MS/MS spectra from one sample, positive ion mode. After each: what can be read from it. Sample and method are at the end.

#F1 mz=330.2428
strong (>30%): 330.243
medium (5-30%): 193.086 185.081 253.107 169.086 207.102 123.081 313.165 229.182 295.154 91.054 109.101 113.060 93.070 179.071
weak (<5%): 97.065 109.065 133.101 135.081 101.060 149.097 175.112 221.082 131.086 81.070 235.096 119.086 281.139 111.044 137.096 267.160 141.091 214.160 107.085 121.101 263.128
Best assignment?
Tentative composition C21H32NO2+. (p = 0.66). RT = 6.5 min.
Peak formulas, by exact mass: 81.070: C6H9+ | 91.054: C7H7+ | 93.070: C7H9+ | 97.065: C6H9O+ | 101.060: C5H9O2+ | 107.085: C8H11+ | 109.065: C7H9O+ | 109.101: C8H13+ | 111.044: C6H7O2+ | 113.060: C6H9O2+ | 119.086: C9H11+ | 135.081: C9H11O+ (C12H21NO lost) | 137.096: C9H13O+ (C12H19NO lost) | 141.091: C8H13O2+ (C13H19N lost) | 149.097: C10H13O+ (C11H19NO lost) | 175.112: C12H15O+ (C9H17NO lost) | 214.160: C15H20N+ (C6H12O2 lost) | 229.182: C16H23N+• | 330.243: precursor

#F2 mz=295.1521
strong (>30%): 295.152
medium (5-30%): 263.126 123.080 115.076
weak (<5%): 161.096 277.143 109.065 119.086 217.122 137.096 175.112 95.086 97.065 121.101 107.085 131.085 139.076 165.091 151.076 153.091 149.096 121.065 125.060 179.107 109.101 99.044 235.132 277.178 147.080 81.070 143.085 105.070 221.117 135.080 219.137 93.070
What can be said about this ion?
Tentative formulas, best first: C14H24NaO5+ (score 0.25, explains 91%). Losses from the precursor: CH4O to 263.126. Low-mass fragments fit 153.091 C9H13O2+, 149.096 C10H13O+, 143.085 C11H11+, 139.076 C8H11O2+, 137.096 C9H13O+, 135.080 C9H11O+, 125.060 C7H9O2+, 119.086 C9H11+, 115.076 C6H11O2+, 109.101 C8H13+, 109.065 C7H9O+, 107.085 C8H11+, 105.070 C8H9+, 99.044 C5H7O2+, 97.065 C6H9O+, 95.086 C7H11+, 93.070 C7H9+, 81.070 C6H9+. RT = 6.4 min

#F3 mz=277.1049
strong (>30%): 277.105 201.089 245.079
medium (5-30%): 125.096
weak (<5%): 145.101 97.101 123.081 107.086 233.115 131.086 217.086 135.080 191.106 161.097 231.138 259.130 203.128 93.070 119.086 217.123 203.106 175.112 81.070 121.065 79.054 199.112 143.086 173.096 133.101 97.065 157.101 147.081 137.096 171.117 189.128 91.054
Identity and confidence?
C13H18NaO5+; most likely C13H18O5 as [M+Na]+. No structure assigned. (p = 0.79). RT = 6.3 min.
Peak formulas, by exact mass: 79.054: C6H7+ (C7H11NaO5 lost) | 81.070: C6H9+ (C7H9NaO5 lost) | 93.070: C7H9+ (C6H9NaO5 lost) | 97.065: C6H9O+ (C7H9NaO4 lost) | 97.101: C7H13+ (C6H5NaO5 lost) | 107.086: C8H11+ (C5H7NaO5 lost) | 119.086: C9H11+ (C4H7NaO5 lost) | 121.065: C8H9O+ (C5H9NaO4 lost) | 125.096: C8H13O+ (C5H5NaO4 lost) | 135.080: C9H11O+ (C4H7NaO4 lost) | 143.086: C11H11+ (C2H7NaO5 lost) | 145.101: C11H13+ (C2H5NaO5 lost) | 147.081: C10H11O+ (C3H7NaO4 lost) | 157.101: C12H13+ (CH5NaO5 lost) | 161.097: C11H13O+ (C2H5NaO4 lost) | 173.096: C12H13O+ (CH5NaO4 lost) | 175.112: C12H15O+ (CH3NaO4 lost) | 191.106: C12H15O2+ (CH3NaO3 lost) | 201.089: C11H14NaO2+ (C2H4O3 lost) | 203.106: C13H15O2+ (H3NaO3 lost) | 217.086: C13H13O3+ (H5NaO2 lost) | 233.115: C12H18NaO3+ (CO2 lost) | 245.079: C12H14NaO4+ (CH4O lost) | 277.105: precursor

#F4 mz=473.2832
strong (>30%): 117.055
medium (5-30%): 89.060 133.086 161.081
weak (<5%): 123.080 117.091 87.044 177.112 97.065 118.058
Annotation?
Low-mass fragments fit 161.081 C7H13O4+, 117.055 C5H9O3+, 89.060 C4H9O2+. Commonly read as 89.060 (polyethylene glycol unit), though other structures fit. RT = 6.4 min

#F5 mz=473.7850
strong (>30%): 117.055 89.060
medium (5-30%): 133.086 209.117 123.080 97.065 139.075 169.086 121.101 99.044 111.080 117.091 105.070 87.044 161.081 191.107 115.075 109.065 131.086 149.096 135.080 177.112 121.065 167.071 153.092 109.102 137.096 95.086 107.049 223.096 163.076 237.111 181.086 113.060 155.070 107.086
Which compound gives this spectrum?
Low-mass fragments fit 167.071 C9H11O3+, 161.081 C7H13O4+, 155.070 C8H11O3+, 153.092 C9H13O2+, 149.096 C10H13O+, 137.096 C9H13O+, 135.080 C9H11O+, 121.065 C8H9O+, 117.091 C6H13O2+, 117.055 C5H9O3+, 115.075 C6H11O2+, 113.060 C6H9O2+, 111.080 C7H11O+, 109.102 C8H13+, 109.065 C7H9O+, 107.086 C8H11+, 107.049 C7H7O+, 105.070 C8H9+, 99.044 C5H7O2+, 97.065 C6H9O+, 95.086 C7H11+, 89.060 C4H9O2+, 87.044 C4H7O2+. Commonly read as 89.060 (polyethylene glycol unit), though other structures fit. RT = 6.4 min

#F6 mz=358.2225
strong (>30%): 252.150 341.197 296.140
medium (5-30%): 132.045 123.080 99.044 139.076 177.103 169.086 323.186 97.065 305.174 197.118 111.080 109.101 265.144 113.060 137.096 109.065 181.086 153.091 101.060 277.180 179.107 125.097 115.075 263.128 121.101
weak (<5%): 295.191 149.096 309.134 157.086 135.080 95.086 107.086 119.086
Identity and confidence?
Tentative composition C18H32NO6+. RT = 6.7 min

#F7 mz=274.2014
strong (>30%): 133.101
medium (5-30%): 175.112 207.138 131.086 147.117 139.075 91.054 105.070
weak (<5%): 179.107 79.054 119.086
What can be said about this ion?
C14H28NO4+; most likely C14H24O4 as [M+NH4]+. No structure assigned. (p = 0.79). RT = 6.7 min.
Peak formulas, by exact mass: 91.054: C7H7+ (C7H21NO4 lost) | 105.070: C8H9+ (C6H19NO4 lost) | 139.075: C8H11O2+ (C6H17NO2 lost) | 147.117: C11H15+ (C3H13NO4 lost) | 175.112: C12H15O+ (C2H13NO3 lost) | 207.138: C13H19O2+ (CH9NO2 lost)

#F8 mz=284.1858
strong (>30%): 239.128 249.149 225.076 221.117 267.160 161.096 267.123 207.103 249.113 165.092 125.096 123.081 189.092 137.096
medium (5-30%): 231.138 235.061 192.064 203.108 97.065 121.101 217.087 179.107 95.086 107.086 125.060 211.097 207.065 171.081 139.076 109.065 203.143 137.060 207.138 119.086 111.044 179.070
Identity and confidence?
C15H26NO4+; most likely C15H22O4 as [M+NH4]+. No structure assigned. (p = 0.75). RT = 6.2 min.
Peak formulas, by exact mass: 95.086: C7H11+ (C8H15NO4 lost) | 97.065: C6H9O+ (C9H17NO3 lost) | 107.086: C8H11+ (C7H15NO4 lost) | 109.065: C7H9O+ (C8H17NO3 lost) | 111.044: C6H7O2+ (C9H19NO2 lost) | 119.086: C9H11+ (C6H15NO4 lost) | 125.060: C7H9O2+ (C8H17NO2 lost) | 125.096: C8H13O+ (C7H13NO3 lost) | 137.060: C8H9O2+ (C7H17NO2 lost) | 137.096: C9H13O+ (C6H13NO3 lost) | 139.076: C8H11O2+ (C7H15NO2 lost) | 165.092: C10H13O2+ (C5H13NO2 lost) | 171.081: C12H11O+ (C3H15NO3 lost) | 179.107: C11H15O2+ (C4H11NO2 lost) | 189.092: C12H13O2+ (C3H13NO2 lost) | 203.143: C14H19O+ (CH7NO3 lost) | 207.103: C12H15O3+ (C3H11NO lost) | 207.138: C13H19O2+ (C2H7NO2 lost) | 211.097: C11H15O4+ (C4H11N lost) | 221.117: C13H17O3+ (C2H9NO lost) | 231.138: C15H19O2+ (2 H2O + NH3 lost) | 239.128: C13H19O4+ (C2H7N lost) | 249.149: C15H21O3+ (H2O + NH3 lost) | 267.160: C15H23O4+ (NH3 lost)

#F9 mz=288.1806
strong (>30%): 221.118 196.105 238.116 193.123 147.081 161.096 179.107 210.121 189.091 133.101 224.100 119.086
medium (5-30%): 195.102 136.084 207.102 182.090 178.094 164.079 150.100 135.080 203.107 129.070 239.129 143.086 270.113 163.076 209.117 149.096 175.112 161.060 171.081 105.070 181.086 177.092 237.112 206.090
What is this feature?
C14H26NO5+; most likely C14H22O5 as [M+NH4]+. No structure assigned. A better scan would help confirm this. (p = 0.92). RT = 6.8 min.
Peak formulas, by exact mass: 105.070: C8H9+ (C6H17NO5 lost) | 119.086: C9H11+ (C5H15NO5 lost) | 129.070: C10H9+ (C4H17NO5 lost) | 135.080: C9H11O+ (C5H15NO4 lost) | 143.086: C11H11+ (C3H15NO5 lost) | 147.081: C10H11O+ (C4H15NO4 lost) | 149.096: C10H13O+ (C4H13NO4 lost) | 161.096: C11H13O+ (C3H13NO4 lost) | 171.081: C12H11O+ (C2H15NO4 lost) | 175.112: C12H15O+ (C2H11NO4 lost) | 177.092: C11H13O2+ (C3H13NO3 lost) | 179.107: C11H15O2+ (C3H11NO3 lost) | 189.091: C12H13O2+ (C2H13NO3 lost) | 193.123: C12H17O2+ (C2H9NO3 lost) | 195.102: C11H15O3+ (C3H11NO2 lost) | 203.107: C13H15O2+ (CH11NO3 lost) | 207.102: C12H15O3+ (C2H11NO2 lost) | 209.117: C12H17O3+ (C2H9NO2 lost) | 221.118: C13H17O3+ (CH9NO2 lost) | 239.129: C13H19O4+ (CH7NO lost)

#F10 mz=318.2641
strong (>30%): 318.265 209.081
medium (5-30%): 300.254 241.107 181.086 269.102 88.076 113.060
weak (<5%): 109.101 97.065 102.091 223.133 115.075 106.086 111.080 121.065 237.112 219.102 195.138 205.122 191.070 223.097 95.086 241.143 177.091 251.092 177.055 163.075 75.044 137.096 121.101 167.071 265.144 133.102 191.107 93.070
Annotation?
Losses from the precursor: H2O to 300.254. Low-mass fragments fit 115.075 C6H11O2+, 113.060 C6H9O2+, 111.080 C7H11O+, 109.101 C8H13+, 106.086 C4H12NO2+, 102.091 C5H12NO+, 97.065 C6H9O+, 95.086 C7H11+, 93.070 C7H9+, 88.076 C4H10NO+, 75.044 C3H7O2+. RT = 6.4 min

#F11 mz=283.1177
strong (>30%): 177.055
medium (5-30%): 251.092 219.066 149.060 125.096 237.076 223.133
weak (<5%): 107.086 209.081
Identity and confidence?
C14H19O6+; most likely C14H18O6 as [M+H]+. No structure assigned. (p = 0.87). RT = 6.5 min.
Peak formulas, by exact mass: 107.086: C8H11+ (C6H8O6 lost) | 125.096: C8H13O+ (C6H6O5 lost) | 149.060: C9H9O2+ (C5H10O4 lost) | 177.055: C10H9O3+ (C4H10O3 lost) | 209.081: C11H13O4+ (C3H6O2 lost) | 219.066: C12H11O4+ (C2H8O2 lost) | 237.076: C12H13O5+ (C2H6O lost) | 251.092: C13H15O5+ (CH4O lost)

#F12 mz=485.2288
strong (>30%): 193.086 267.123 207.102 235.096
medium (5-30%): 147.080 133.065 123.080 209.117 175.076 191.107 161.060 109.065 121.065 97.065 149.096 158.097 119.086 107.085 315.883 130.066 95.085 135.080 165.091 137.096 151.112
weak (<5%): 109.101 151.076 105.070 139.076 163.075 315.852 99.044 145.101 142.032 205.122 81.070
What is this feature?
Tentative formulas, best first: C26H33N2O7+ (score 0.70, explains 94%). The first would be C26H32N2O7 as [M+H]+. Under C26H33N2O7+: peaks explained: 267.123 C14H19O5+, 235.096 C13H15O4+, 209.117 C12H17O3+, 207.102 C12H15O3+, 193.086 C11H13O3+, 191.107 C12H15O2+, 175.076 C11H11O2+, 165.091 C10H13O2+, 163.075 C10H11O2+, 161.060 C10H9O2+, 158.097 C11H12N+, 151.112 C10H15O+, 151.076 C9H11O2+, 149.096 C10H13O+, 147.080 C10H11O+, 139.076 C8H11O2+, 137.096 C9H13O+, 135.080 C9H11O+, 133.065 C9H9O+, 130.066 C9H8N+, 121.065 C8H9O+, 119.086 C9H11+, 109.101 C8H13+, 109.065 C7H9O+, 107.085 C8H11+, 105.070 C8H9+, 97.065 C6H9O+, 95.085 C7H11+. RT = 6.7 min

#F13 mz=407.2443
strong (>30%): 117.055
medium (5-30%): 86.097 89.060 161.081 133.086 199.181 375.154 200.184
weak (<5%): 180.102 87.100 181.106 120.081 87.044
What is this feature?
Low-mass fragments fit 161.081 C7H13O4+, 117.055 C5H9O3+, 89.060 C4H9O2+, 86.097 C5H12N+. RT = 6.1 min

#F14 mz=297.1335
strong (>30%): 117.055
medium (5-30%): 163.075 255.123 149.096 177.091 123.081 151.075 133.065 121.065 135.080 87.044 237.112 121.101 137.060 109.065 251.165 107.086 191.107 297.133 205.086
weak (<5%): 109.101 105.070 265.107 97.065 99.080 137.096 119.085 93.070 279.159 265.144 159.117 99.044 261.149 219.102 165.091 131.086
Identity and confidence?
Tentative composition C15H21O6+. (p = 0.63). RT = 6.7 min.
Peak formulas, by exact mass: 87.044: C4H7O2+ | 97.065: C6H9O+ | 99.080: C6H11O+ (C9H10O5 lost) | 105.070: C8H9+ (C7H12O6 lost) | 107.086: C8H11+ (C7H10O6 lost) | 109.065: C7H9O+ (C8H12O5 lost) | 109.101: C8H13+ (C7H8O6 lost) | 117.055: C5H9O3+ (C10H12O3 lost) | 121.065: C8H9O+ (C7H12O5 lost) | 133.065: C9H9O+ (C6H12O5 lost) | 135.080: C9H11O+ (C6H10O5 lost) | 137.060: C8H9O2+ (C7H12O4 lost) | 149.096: C10H13O+ (C5H8O5 lost) | 151.075: C9H11O2+ (C6H10O4 lost) | 163.075: C10H11O2+ (C5H10O4 lost) | 177.091: C11H13O2+ (C4H8O4 lost) | 191.107: C12H15O2+ (C3H6O4 lost) | 205.086: C12H13O3+ (C3H8O3 lost) | 237.112: C13H17O4+ (C2H4O2 lost) | 255.123: C13H19O5+ (C2H2O lost) | 265.107: C14H17O5+ (CH4O lost) | 297.133: precursor

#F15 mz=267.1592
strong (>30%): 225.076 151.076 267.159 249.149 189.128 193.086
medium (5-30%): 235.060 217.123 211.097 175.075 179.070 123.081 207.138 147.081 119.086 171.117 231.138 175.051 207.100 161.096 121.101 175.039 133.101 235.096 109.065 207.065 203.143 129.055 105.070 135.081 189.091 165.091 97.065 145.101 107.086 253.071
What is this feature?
The ion is C15H23O4+. (p = 0.98). RT = 6.3 min.
Peak formulas, by exact mass: 97.065: C6H9O+ (C9H14O3 lost) | 105.070: C8H9+ (C7H14O4 lost) | 107.086: C8H11+ (C7H12O4 lost) | 109.065: C7H9O+ (C8H14O3 lost) | 119.086: C9H11+ (C6H12O4 lost) | 129.055: C6H9O3+ (C9H14O lost) | 135.081: C9H11O+ (C6H12O3 lost) | 145.101: C11H13+ (C4H10O4 lost) | 147.081: C10H11O+ (C5H12O3 lost) | 151.076: C9H11O2+ (C6H12O2 lost) | 161.096: C11H13O+ (C4H10O3 lost) | 165.091: C10H13O2+ (C5H10O2 lost) | 171.117: C13H15+ (C2H8O4 lost) | 179.070: C10H11O3+ (C5H12O lost) | 189.091: C12H13O2+ (C3H10O2 lost) | 189.128: C13H17O+ (C2H6O3 lost) | 193.086: C11H13O3+ (C4H10O lost) | 203.143: C14H19O+ (CH2O2 + H2O lost) | 207.138: C13H19O2+ (C2H4O2 lost) | 211.097: C11H15O4+ (C4H8 lost) | 217.123: C14H17O2+ (CH6O2 lost) | 231.138: C15H19O2+ (2 H2O lost) | 249.149: C15H21O3+ (H2O lost) | 267.159: precursor

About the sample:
Source: Pseudo-nitzschia cuspidata
Instrument: Q Exactive
Method: Q Exactive
Treatment: jasmonic acid
Dataset: 220420 PcuspJA EnvMetabOrbi
Repository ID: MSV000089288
